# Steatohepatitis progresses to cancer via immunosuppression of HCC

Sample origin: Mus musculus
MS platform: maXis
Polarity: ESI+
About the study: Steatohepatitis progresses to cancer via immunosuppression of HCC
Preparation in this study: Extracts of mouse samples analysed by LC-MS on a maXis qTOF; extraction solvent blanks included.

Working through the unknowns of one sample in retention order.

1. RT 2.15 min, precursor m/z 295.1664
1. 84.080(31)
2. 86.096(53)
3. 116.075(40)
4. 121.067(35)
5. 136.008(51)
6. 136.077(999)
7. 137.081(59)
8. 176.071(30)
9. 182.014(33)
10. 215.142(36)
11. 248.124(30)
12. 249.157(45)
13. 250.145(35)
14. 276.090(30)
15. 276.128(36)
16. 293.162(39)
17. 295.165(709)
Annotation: Tentatively H-Tyr-Ile-OH, CCC(C)C(NC(=O)C(N)Cc1ccc(O)cc1)C(=O)O or a related isomer (C15H22N2O4, [M+H]+).
Possible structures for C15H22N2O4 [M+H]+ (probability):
H-Tyr-Ile-OH, CCC(C)C(NC(=O)C(N)Cc1ccc(O)cc1)C(=O)O 0.06
H-Tyr-Leu-OH, CC(C)CC(NC(=O)C(N)Cc1ccc(O)cc1)C(=O)O 0.06
something else 0.88
Annotated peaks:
86.096 = C5H12N+
136.077 = C8H10NO+ (loss of C7H13NO3)
295.165 = C15H23N2O4+ precursor

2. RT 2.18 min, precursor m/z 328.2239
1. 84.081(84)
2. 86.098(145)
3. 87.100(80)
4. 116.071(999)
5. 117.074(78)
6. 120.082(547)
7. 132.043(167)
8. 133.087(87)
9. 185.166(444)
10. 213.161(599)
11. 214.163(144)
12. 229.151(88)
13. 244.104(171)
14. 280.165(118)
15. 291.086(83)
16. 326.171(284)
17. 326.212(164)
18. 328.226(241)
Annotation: Ion C16H30N3O4+, likely [M+H]+ of C16H29N3O4; structure open.
Possible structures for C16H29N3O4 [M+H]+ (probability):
Ile-Val-Pro, CCC(C)C(N)C(=O)NC(C(=O)N1CCCC1C(=O)O)C(C)C 0.14
Val-Leu-Pro, CC(C)CC(NC(=O)C(N)C(C)C)C(=O)N1CCCC1C(=O)O 0.12
Leu-Val-Pro, CC(C)CC(N)C(=O)NC(C(=O)N1CCCC1C(=O)O)C(C)C 0.12
Val-Ile-Pro, CCC(C)C(NC(=O)C(N)C(C)C)C(=O)N1CCCC1C(=O)O 0.09
something else 0.53
Annotated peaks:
84.081 = C5H10N+
86.098 = C5H12N+
116.071 = C5H10NO2+
120.082 = C8H10N+
185.166 = C10H21N2O+ (loss of C6H9NO3)
213.161 = C11H21N2O2+ (loss of C5H9NO2)
280.165 = C14H22N3O3+ (loss of C2H8O)
328.226 = C16H30N3O4+ precursor

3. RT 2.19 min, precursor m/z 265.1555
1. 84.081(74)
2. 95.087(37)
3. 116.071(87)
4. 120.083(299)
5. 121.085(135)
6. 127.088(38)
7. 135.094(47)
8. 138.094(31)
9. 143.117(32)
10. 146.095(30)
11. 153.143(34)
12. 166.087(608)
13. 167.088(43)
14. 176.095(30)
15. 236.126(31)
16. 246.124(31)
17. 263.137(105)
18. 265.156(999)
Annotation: Ion C14H21N2O3+, likely [M+H]+ of C14H20N2O3; structure open. A better scan would help confirm this.
Possible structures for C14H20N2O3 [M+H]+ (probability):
2-(5-aminopentanoylamino)-3-phenylpropanoic acid, NCCCCC(=O)NC(Cc1ccccc1)C(=O)O 0.19
2-(4-aminopentanoylamino)-3-phenylpropanoic acid, CC(N)CCC(=O)NC(Cc1ccccc1)C(=O)O 0.04
something else 0.77
Annotated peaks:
84.081 = C5H10N+ (loss of C9H11NO3)
95.087 = C7H11+ (loss of C7H10N2O3)
116.071 = C5H10NO2+ (loss of C9H11NO)
143.117 = C7H15N2O+ (loss of C7H6O2)
166.087 = C9H12NO2+ (loss of C5H9NO)
265.156 = C14H21N2O3+ precursor

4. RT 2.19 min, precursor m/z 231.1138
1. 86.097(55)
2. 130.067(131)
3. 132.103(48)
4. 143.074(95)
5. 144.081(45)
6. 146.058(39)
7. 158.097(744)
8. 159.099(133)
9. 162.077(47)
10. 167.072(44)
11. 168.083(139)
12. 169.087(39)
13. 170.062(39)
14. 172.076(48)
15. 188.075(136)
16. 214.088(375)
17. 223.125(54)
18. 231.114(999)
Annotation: Tentatively Tetrahydroharman-3-carboxylic acid, CC1NC(C(=O)O)Cc2c1[nH]c1ccccc21 (C13H14N2O2, [M+H]+). Class: Harmala alkaloids. A better scan would help confirm this.
Possible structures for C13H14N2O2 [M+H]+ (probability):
Tetrahydroharman-3-carboxylic acid, CC1NC(C(=O)O)Cc2c1[nH]c1ccccc21 0.70
something else 0.30
Annotated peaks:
144.081 = C10H10N+ (loss of C3H5NO2)
158.097 = C11H12N+ (loss of C2H3NO2)
172.076 = C11H10NO+ (loss of C2H5NO)
214.088 = C13H12NO2+ (loss of NH3)
231.114 = C13H15N2O2+ precursor

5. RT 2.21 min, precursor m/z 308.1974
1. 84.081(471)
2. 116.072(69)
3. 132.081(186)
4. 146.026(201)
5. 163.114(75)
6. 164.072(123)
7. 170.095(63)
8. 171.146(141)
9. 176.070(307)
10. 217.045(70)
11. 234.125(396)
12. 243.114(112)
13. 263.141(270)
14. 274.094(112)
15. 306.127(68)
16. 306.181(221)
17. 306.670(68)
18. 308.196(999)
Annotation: Ion C16H26N3O3+, likely [M+H]+ of C16H25N3O3; structure open.
Annotated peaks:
84.081 = C5H10N+
116.072 = C5H10NO2+ (loss of C11H16N2O)
132.081 = C9H10N+ (loss of C7H16N2O3)
163.114 = C11H15O+ (loss of C5H11N3O2)
164.072 = C9H10NO2+ (loss of C7H16N2O)
176.070 = C10H10NO2+ (loss of C6H16N2O)
234.125 = C12H16N3O2+ (loss of C4H10O)
263.141 = C14H19N2O3+ (loss of C2H7N)
308.196 = C16H26N3O3+ precursor

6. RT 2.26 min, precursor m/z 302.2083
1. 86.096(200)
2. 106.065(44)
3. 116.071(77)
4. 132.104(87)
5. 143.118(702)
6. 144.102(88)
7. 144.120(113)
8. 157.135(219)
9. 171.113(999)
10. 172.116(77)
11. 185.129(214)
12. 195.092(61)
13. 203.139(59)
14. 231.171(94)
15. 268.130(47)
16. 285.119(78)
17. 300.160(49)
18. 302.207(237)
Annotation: Ion C14H28N3O4+, likely [M+H]+ of C14H27N3O4; structure open. A better scan would help confirm this.
Annotated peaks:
86.096 = C5H12N+
106.065 = C7H8N+ (loss of C7H20N2O4)
116.071 = C5H10NO2+ (loss of C9H18N2O2)
143.118 = C7H15N2O+ (loss of C7H13NO3)
144.102 = C7H14NO2+ (loss of C7H14N2O2)
157.135 = C8H17N2O+ (loss of C6H11NO3)
171.113 = C8H15N2O2+ (loss of C6H13NO2)
185.129 = C9H17N2O2+ (loss of C5H11NO2)
203.139 = C9H19N2O3+ (loss of C5H9NO)
231.171 = C11H23N2O3+ (loss of C3H5NO)
302.207 = C14H28N3O4+ precursor

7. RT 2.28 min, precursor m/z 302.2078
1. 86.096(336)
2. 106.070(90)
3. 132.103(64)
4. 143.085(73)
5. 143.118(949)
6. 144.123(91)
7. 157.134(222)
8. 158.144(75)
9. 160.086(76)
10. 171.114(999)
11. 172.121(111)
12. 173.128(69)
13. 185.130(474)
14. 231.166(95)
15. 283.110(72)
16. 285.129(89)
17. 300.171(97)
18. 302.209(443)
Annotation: Ion C14H28N3O4+, likely [M+H]+ of C14H27N3O4; structure open. A better scan would help confirm this.
Annotated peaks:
86.096 = C5H12N+
132.103 = C6H14NO2+ (loss of C8H14N2O2)
143.085 = C11H11+ (loss of C3H17N3O4)
143.118 = C7H15N2O+ (loss of C7H13NO3)
157.134 = C8H17N2O+ (loss of C6H11NO3)
160.086 = C9H10N3+ (loss of C5H18O4)
171.114 = C8H15N2O2+ (loss of C6H13NO2)
173.128 = C8H17N2O2+ (loss of C6H11NO2)
185.130 = C9H17N2O2+ (loss of C5H11NO2)
302.209 = C14H28N3O4+ precursor

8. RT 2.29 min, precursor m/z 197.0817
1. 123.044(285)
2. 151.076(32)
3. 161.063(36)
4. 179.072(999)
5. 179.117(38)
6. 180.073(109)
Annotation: Ion C10H13O4+, likely [M+H]+ of C10H12O4; structure open. A better scan would help confirm this.
Annotated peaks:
123.044 = C7H7O2+ (loss of C3H6O2)
179.072 = C10H11O3+ (loss of H2O)

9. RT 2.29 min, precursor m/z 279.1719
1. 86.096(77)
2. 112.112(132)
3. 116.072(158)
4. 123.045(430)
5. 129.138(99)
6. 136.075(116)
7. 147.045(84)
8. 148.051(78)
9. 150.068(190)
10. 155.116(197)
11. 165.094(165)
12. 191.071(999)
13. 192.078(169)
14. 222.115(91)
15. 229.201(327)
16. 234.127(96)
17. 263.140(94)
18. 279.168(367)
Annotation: Ion formula probably C15H23N2O3+. A better scan would help confirm this.
Possible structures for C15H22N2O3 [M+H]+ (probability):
H-Ile-Phe, CCC(C)C(N)C(=O)NC(Cc1ccccc1)C(=O)O 0.11
H-Leu-Phe-OH, CC(C)CC(N)C(=O)NC(Cc1ccccc1)C(=O)O 0.03
tolycaine, CCN(CC)CC(=O)Nc1c(C)cccc1C(=O)OC 0.03
something else 0.83
Annotated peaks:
86.096 = C5H12N+ (loss of C10H11NO3)
112.112 = C7H14N+ (loss of C8H9NO3)
116.072 = C5H10NO2+ (loss of C10H13NO)
123.045 = C7H7O2+ (loss of C8H16N2O)
129.138 = C7H17N2+ (loss of C8H6O3)
136.075 = C8H10NO+ (loss of C7H13NO2)
147.045 = C9H7O2+ (loss of C6H16N2O)
191.071 = C11H11O3+ (loss of C4H12N2)
263.140 = C14H19N2O3+ (loss of CH4)
279.168 = C15H23N2O3+ precursor

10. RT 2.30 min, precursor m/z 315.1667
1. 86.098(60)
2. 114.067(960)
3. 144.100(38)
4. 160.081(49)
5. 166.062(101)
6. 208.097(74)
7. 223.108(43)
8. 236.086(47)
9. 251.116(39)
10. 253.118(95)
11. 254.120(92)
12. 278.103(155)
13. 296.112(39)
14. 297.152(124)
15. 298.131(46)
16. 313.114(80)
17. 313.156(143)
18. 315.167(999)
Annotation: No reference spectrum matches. Ranked ion formulas (unconfirmed): C13H23N4O5+ (score 0.49, explains 53%). Small ions: 86.098 C5H12N+.

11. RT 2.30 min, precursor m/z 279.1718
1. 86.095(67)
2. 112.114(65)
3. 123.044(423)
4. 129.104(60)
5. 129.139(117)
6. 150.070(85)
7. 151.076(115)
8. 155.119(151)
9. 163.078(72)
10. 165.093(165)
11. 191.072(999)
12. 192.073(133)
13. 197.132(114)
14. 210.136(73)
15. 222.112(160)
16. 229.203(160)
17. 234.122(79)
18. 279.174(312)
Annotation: Ion C15H23N2O3+, likely [M+H]+ of C15H22N2O3; structure open. A better scan would help confirm this.
Possible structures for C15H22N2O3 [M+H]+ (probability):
H-Ile-Phe, CCC(C)C(N)C(=O)NC(Cc1ccccc1)C(=O)O 0.11
H-Leu-Phe-OH, CC(C)CC(N)C(=O)NC(Cc1ccccc1)C(=O)O 0.03
tolycaine, CCN(CC)CC(=O)Nc1c(C)cccc1C(=O)OC 0.03
something else 0.83
Annotated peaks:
123.044 = C7H7O2+ (loss of C8H16N2O)
129.139 = C7H17N2+ (loss of C8H6O3)
151.076 = C9H11O2+ (loss of C6H12N2O)
155.119 = C8H15N2O+ (loss of C7H8O2)
165.093 = C10H13O2+ (loss of C5H10N2O)
191.072 = C11H11O3+ (loss of C4H12N2)
222.112 = C12H16NO3+ (loss of C3H7N)
279.174 = C15H23N2O3+ precursor

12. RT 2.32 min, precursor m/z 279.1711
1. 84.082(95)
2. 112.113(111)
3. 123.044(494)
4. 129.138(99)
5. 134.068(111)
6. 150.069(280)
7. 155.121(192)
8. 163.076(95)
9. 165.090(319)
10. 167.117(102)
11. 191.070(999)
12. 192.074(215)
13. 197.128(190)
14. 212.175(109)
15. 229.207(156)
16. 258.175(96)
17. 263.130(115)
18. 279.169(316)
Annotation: Ion formula probably C15H23N2O3+.
Annotated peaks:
84.082 = C5H10N+ (loss of C10H13NO3)
112.113 = C7H14N+ (loss of C8H9NO3)
123.044 = C7H7O2+ (loss of C8H16N2O)
129.138 = C7H17N2+ (loss of C8H6O3)
163.076 = C10H11O2+ (loss of C5H12N2O)
191.070 = C11H11O3+ (loss of C4H12N2)
197.128 = C10H17N2O2+ (loss of C5H6O)
279.169 = C15H23N2O3+ precursor

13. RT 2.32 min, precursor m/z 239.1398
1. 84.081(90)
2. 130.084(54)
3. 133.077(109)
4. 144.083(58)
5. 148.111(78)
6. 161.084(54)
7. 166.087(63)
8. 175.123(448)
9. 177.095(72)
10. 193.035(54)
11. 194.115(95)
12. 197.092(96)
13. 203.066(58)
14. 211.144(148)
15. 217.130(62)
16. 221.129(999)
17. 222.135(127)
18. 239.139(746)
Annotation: Ion formula C12H19N2O3+; adduct and structure open. A better scan would help confirm this.
Annotated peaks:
84.081 = C5H10N+ (loss of C7H9NO3)
133.077 = C8H9N2+ (loss of C4H10O3)
148.111 = C10H14N+ (loss of C2H5NO3)
166.087 = C9H12NO2+ (loss of C3H7NO)
175.123 = C11H15N2+ (loss of CH2O2 + H2O)
197.092 = C9H13N2O3+ (loss of C3H6)
211.144 = C11H19N2O2+ (loss of CO)
221.129 = C12H17N2O2+ (loss of H2O)
239.139 = C12H19N2O3+ precursor

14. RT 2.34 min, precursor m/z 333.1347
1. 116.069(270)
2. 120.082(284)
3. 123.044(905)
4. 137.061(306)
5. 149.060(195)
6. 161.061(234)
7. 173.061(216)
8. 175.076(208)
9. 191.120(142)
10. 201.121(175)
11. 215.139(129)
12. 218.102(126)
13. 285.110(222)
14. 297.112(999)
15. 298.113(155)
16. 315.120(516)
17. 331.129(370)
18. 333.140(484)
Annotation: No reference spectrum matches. Formula: undetermined. Mass differences fit 2 H2O to 297.112. Small ions: 120.082 C8H10N+. Commonly read as 120.082 (phenylalanine immonium), though other structures fit.

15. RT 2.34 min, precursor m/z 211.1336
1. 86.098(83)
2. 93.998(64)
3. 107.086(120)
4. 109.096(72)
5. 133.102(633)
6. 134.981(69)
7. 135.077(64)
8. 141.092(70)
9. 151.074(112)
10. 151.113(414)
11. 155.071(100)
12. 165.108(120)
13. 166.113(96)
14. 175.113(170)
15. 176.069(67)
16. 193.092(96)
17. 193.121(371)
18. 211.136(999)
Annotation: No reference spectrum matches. Formula: undetermined. Mass differences fit 2 H2O to 175.113, CH3NO to 166.113, C4H8 to 155.071, C2H4O2 to 151.113. Small ions: 141.092 C8H13O2+, 133.102 C10H13+, 107.086 C8H11+, 86.098 C5H12N+.

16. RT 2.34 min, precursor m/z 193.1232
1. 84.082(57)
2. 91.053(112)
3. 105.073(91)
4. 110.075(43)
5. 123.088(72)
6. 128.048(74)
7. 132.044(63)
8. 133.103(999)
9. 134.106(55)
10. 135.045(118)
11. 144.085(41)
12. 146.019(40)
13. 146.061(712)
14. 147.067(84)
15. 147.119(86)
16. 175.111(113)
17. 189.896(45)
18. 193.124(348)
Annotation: Ion formula C12H17O2+; adduct and structure open. A better scan would help confirm this. Some main peaks are unassigned, so the spectrum may be mixed.

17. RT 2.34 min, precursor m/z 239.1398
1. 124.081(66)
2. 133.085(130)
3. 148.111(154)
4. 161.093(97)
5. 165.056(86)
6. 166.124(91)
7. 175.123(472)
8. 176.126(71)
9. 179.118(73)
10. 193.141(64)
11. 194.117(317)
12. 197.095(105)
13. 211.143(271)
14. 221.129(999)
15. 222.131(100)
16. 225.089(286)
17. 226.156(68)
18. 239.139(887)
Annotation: Ion formula probably C12H19N2O3+.
Annotated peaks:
161.093 = C6H13N2O3+ (loss of C6H6)
165.056 = C9H9O3+ (loss of C3H10N2)
166.124 = C10H16NO+ (loss of C2H3NO2)
175.123 = C11H15N2+ (loss of CH2O2 + H2O)
179.118 = C10H15N2O+ (loss of C2H4O2)
194.117 = C11H16NO2+ (loss of CH3NO)
211.143 = C11H19N2O2+ (loss of CO)
221.129 = C12H17N2O2+ (loss of H2O)
239.139 = C12H19N2O3+ precursor

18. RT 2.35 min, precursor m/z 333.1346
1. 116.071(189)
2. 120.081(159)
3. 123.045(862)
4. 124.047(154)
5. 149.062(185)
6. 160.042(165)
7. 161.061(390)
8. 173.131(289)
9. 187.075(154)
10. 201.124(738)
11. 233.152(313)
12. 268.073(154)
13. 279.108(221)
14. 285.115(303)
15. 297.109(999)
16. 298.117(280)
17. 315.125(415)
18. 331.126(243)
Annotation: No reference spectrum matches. Formula: undetermined. Mass differences fit H2O to 315.125, C6H10O4 to 187.075. Small ions: 120.081 C8H10N+, 116.071 C5H10NO2+. Commonly read as 120.081 (phenylalanine immonium), though other structures fit.

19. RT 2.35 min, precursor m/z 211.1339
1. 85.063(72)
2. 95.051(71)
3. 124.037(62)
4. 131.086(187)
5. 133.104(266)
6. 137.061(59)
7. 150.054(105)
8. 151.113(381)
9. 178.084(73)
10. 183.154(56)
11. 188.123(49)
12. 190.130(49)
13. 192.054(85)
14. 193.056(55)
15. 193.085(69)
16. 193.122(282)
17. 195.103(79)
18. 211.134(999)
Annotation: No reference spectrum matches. Formula: undetermined. Mass differences fit C2H4O2 to 151.113.

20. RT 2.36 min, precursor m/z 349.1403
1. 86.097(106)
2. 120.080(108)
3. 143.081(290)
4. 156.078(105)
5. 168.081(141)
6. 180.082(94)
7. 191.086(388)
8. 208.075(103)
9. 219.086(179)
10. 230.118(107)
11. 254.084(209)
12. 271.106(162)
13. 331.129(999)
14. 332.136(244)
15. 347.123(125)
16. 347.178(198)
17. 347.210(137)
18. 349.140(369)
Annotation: Ion formula probably C17H21N2O6+. A better scan would help confirm this.
Annotated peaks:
86.097 = C5H12N+
120.080 = C8H10N+
143.081 = C6H11N2O2+
168.081 = C12H10N+ (loss of C5H11NO6)
180.082 = C13H10N+ (loss of C4H11NO6)
191.086 = C15H11+ (loss of C2H10N2O6)
208.075 = C14H10NO+ (loss of C3H11NO5)
219.086 = C9H15O6+ (loss of C8H6N2)
230.118 = C14H16NO2+ (loss of C3H5NO4)
254.084 = C15H12NO3+ (loss of C2H9NO3)
331.129 = C17H19N2O5+ (loss of H2O)
349.140 = C17H21N2O6+ precursor

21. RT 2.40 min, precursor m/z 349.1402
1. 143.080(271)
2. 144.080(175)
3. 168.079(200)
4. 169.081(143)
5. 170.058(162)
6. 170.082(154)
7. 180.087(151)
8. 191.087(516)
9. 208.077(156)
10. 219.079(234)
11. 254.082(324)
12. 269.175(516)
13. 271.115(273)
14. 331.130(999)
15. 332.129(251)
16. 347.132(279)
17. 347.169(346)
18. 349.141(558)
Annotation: Ion formula probably C17H21N2O6+. A better scan would help confirm this.
Annotated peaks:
144.080 = C10H10N+
170.082 = C8H12NO3+ (loss of C9H9NO3)
180.087 = C6H14NO5+ (loss of C11H7NO)
191.087 = C15H11+ (loss of C2H10N2O6)
208.077 = C14H10NO+ (loss of C3H11NO5)
219.079 = C11H11N2O3+ (loss of C6H10O3)
254.082 = C15H12NO3+ (loss of C2H9NO3)
331.130 = C17H19N2O5+ (loss of H2O)
349.141 = C17H21N2O6+ precursor

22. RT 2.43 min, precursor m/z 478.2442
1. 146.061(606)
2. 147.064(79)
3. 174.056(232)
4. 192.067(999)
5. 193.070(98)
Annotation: Ion formula probably C26H32N5O4+. Another ion of the same compound would help confirm this.
Annotated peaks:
146.061 = C9H8NO+
174.056 = C10H8NO2+
192.067 = C10H10NO3+

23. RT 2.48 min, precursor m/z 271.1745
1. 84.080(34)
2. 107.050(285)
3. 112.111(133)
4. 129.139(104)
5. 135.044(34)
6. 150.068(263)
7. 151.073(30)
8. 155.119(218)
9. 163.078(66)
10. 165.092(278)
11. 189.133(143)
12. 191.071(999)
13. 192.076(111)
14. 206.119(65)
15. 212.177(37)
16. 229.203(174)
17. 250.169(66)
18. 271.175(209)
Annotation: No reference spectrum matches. Formula: undetermined. Small ions: 129.139 C7H17N2+, 112.111 C7H14N+.

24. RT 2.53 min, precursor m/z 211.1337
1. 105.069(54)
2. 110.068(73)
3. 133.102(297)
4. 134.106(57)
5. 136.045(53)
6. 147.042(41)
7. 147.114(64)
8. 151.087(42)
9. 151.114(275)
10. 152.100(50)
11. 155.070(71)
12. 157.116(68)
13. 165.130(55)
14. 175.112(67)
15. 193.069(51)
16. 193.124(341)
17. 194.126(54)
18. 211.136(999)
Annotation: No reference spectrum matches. Formula: undetermined. Mass differences fit H2O to 193.124, 2 H2O to 175.112. Small ions: 133.102 C10H13+.

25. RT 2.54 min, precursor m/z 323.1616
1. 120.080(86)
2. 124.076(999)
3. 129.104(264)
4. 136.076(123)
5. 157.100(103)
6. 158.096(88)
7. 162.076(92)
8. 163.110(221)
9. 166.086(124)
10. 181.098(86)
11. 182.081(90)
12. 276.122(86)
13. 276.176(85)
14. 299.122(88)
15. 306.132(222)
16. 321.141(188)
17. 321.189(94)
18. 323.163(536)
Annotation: Ion formula probably C16H23N2O5+. A better scan would help confirm this.
Annotated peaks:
120.080 = C8H10N+
124.076 = C7H10NO+ (loss of C9H13NO4)
129.104 = C6H13N2O+ (loss of C10H10O4)
136.076 = C8H10NO+ (loss of C8H13NO4)
157.100 = C12H13+ (loss of C4H10N2O5)
158.096 = C11H12N+ (loss of C5H11NO5)
162.076 = C6H12NO4+ (loss of C10H11NO)
166.086 = C9H12NO2+ (loss of C7H11NO3)
181.098 = C9H13N2O2+ (loss of C7H10O3)
182.081 = C9H12NO3+ (loss of C7H11NO2)
276.122 = C15H18NO4+ (loss of CH5NO)
306.132 = C16H20NO5+ (loss of NH3)
323.163 = C16H23N2O5+ precursor
